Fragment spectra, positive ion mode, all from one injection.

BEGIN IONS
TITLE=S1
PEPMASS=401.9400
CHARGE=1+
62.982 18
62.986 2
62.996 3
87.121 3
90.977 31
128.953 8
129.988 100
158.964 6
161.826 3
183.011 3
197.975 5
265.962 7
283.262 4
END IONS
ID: Likely inorganic or metal-containing ion. Confidence 0.80. Eluted at 2.5 min.

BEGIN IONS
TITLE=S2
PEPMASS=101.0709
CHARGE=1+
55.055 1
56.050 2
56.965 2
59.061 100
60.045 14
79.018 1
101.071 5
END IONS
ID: Neutral losses: C2H2O to 59.061. C4H9N2O+; most likely C4H8N2O as [M+H]+. No structure assigned. Class: Carboxylic acids and derivatives. Confidence 0.82. Eluted at 2.4 min.
Possible structures for C4H8N2O [M+H]+ (probability): N-(1-aminoethylidene)acetamide, CC(=O)N=C(C)N: 0.10 | N-(methyliminomethyl)acetamide, CN=CNC(C)=O: 0.05 | something else: 0.85

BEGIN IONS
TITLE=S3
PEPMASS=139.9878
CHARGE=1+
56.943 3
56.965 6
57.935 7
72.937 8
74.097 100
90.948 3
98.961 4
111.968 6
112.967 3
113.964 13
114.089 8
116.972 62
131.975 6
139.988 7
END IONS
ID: Likely inorganic or metal-containing ion. Confidence 0.80. Eluted at 2.3 min.

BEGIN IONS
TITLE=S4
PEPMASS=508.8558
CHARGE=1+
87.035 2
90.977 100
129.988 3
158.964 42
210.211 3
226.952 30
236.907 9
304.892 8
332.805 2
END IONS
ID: Likely inorganic or metal-containing ion. Confidence 0.80. Eluted at 2.3 min.

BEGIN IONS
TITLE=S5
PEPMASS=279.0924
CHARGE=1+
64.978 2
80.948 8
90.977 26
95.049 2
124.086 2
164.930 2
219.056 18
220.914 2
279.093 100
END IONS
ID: Ion formula C18H16OP+; adduct and structure open. A better scan would help confirm this. Eluted at 2.3 min.

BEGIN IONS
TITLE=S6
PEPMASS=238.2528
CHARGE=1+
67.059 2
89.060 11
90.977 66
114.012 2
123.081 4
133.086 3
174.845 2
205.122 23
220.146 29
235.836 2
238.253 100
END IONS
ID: Ion formula probably C16H32N+. This ion alone may not settle the call. Some main peaks are unassigned, so the spectrum may be mixed. Eluted at 2.4 min.

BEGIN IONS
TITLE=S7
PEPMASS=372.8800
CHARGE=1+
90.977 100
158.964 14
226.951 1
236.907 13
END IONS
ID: Likely inorganic or metal-containing ion. Confidence 0.80. Eluted at 2.2 min.

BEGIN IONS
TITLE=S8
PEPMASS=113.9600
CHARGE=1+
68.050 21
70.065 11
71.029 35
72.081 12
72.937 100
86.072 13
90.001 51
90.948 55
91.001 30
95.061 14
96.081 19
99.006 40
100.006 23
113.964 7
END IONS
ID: Not annotated. Eluted at 2.4 min.

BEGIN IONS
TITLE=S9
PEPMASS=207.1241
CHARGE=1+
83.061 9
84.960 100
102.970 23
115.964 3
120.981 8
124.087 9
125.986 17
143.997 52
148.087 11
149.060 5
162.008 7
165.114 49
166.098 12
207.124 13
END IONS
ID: Neutral losses: C2H2O to 165.114. Ion formula probably C10H15N4O+. This spectrum alone may not be enough to confirm it. Some main peaks are unassigned, so the spectrum may be mixed. Eluted at 2.1 min.

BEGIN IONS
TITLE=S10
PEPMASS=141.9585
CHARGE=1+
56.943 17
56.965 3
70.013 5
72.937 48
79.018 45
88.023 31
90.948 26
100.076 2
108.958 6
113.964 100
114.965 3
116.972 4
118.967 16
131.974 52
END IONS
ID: Likely inorganic or metal-containing ion. Confidence 0.80. Eluted at 2.3 min.

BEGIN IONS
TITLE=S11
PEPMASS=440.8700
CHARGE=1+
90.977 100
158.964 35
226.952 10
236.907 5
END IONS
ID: Likely inorganic or metal-containing ion. Confidence 0.80. Eluted at 2.3 min.

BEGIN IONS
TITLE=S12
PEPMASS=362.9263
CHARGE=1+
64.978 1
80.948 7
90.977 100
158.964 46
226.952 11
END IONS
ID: Probably not a sample metabolite as such: salt cluster ion, C5H5O10Na6+. Confidence 0.94. Eluted at 2.2 min.

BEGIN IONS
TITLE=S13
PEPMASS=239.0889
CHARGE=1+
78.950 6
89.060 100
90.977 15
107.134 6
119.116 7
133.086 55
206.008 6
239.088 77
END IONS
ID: No confident match or formula. Eluted at 2.1 min.

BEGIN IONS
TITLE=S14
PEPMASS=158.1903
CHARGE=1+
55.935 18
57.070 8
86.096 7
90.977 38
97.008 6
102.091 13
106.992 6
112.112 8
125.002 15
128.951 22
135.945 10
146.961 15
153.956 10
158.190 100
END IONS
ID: Assigned ions: 86.096 C5H12N+, 57.070 C4H9+. C10H24N+; most likely C10H23N as [M+H]+. No structure assigned. Eluted at 2.1 min.

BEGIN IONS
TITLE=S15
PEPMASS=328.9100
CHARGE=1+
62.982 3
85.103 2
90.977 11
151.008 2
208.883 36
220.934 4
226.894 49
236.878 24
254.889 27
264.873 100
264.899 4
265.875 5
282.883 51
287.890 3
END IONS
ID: Likely inorganic or metal-containing ion. Confidence 0.80. Eluted at 2.2 min.

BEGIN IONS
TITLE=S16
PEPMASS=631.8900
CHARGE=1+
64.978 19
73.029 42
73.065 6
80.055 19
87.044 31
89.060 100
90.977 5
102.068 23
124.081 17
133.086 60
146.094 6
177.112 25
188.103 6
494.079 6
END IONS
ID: Not annotated. Eluted at 2.3 min.

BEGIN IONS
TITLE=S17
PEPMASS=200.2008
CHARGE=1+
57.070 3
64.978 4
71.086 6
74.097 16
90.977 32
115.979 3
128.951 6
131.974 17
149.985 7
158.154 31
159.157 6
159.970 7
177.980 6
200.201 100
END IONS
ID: Neutral losses: C3H6 to 158.154. Peaks explained: 158.154 C9H20NO+, 74.097 C4H12N+, 71.086 C5H11+, 57.070 C4H9+. C12H26NO+; most likely C12H25NO as [M+H]+. No structure assigned. Eluted at 2.5 min.

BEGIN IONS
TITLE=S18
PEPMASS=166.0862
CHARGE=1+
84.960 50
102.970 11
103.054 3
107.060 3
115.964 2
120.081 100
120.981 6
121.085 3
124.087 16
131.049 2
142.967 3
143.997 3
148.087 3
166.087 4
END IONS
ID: Neutral losses: CH2O2 to 120.081. Likely Phenylalanine, NC(Cc1ccccc1)C(=O)O or a close isomer (C9H11NO2, [M+H]+). Class: Carboxylic acids and derivatives. Confidence 0.74. Eluted at 2.4 min.
Possible structures for C9H11NO2 [M+H]+ (probability): Phenylalanine, NC(Cc1ccccc1)C(=O)O: 0.44 | something else: 0.56

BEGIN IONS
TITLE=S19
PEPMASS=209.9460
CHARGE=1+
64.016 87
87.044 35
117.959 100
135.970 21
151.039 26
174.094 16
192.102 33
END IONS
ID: Likely inorganic or metal-containing ion. Confidence 0.80. Eluted at 2.4 min.

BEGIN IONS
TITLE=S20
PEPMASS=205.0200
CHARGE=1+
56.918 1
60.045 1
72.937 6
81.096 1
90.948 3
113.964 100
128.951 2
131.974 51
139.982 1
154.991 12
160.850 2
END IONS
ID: Likely inorganic or metal-containing ion. Confidence 0.80. Eluted at 2.2 min.

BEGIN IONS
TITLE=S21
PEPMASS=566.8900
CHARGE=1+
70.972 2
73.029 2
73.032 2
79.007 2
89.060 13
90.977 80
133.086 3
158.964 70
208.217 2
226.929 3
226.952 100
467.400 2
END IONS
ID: Likely inorganic or metal-containing ion. Confidence 0.80. Eluted at 2.4 min.

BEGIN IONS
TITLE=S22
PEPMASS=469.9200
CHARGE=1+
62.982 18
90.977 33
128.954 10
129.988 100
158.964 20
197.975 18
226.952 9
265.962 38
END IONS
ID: Likely inorganic or metal-containing ion. Confidence 0.80. Eluted at 2.5 min.

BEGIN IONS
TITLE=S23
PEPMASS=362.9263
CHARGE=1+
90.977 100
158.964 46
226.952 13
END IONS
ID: Probably not a sample metabolite as such: salt cluster ion, C5H5O10Na6+. Confidence 0.94. Eluted at 2.5 min.

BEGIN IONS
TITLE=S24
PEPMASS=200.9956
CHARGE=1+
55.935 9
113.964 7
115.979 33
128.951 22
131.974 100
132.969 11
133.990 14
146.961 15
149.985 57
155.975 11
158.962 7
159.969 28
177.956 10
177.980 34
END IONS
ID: Likely inorganic or metal-containing ion. Confidence 0.80. Eluted at 2.3 min.

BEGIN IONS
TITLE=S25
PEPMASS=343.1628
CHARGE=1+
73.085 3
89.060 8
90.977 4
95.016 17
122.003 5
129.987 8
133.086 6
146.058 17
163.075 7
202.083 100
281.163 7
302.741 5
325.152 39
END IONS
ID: Neutral losses: H2O to 325.152. Ranked ion formulas (unconfirmed): C17H24N2NaO4+ 0.16. Eluted at 2.1 min.

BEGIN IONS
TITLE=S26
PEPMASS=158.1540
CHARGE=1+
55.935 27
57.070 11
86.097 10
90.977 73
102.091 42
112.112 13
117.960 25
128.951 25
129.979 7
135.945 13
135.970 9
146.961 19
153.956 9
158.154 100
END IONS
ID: Neutral losses: C2H6O to 112.112, C4H8 to 102.091. C9H20NO+; most likely C9H19NO as [M+H]+. No structure assigned. Some main peaks are unassigned, so the spectrum may be mixed. Eluted at 2.2 min.

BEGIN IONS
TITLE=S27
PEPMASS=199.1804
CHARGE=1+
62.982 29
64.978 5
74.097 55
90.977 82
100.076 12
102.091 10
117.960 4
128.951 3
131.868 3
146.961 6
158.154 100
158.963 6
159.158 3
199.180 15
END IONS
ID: Ion formula probably C11H23N2O+. Confidence 0.89. Eluted at 2.5 min.

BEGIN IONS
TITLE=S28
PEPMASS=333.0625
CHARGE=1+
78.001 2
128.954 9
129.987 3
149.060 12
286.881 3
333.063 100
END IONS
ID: Likely Sulfadimethoxine, COc1cc(NS(=O)(=O)c2ccc(N)cc2)nc(OC)n1 (C12H14N4O4S, [M+Na]+). This ion alone may not settle the call. Confidence 0.74. Eluted at 2.2 min.

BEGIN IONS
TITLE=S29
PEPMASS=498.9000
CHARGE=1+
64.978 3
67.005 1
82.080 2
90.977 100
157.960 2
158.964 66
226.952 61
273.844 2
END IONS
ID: Probably not a sample metabolite as such: salt cluster ion, C7H3O10F6Na6+. Confidence 0.96. Eluted at 2.3 min.

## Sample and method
Acquired on: Q Exactive
Run details: run type: blank; method: C18 reversed-phase, positive mode, Q Exactive
Title: SEED - Hyperbaric
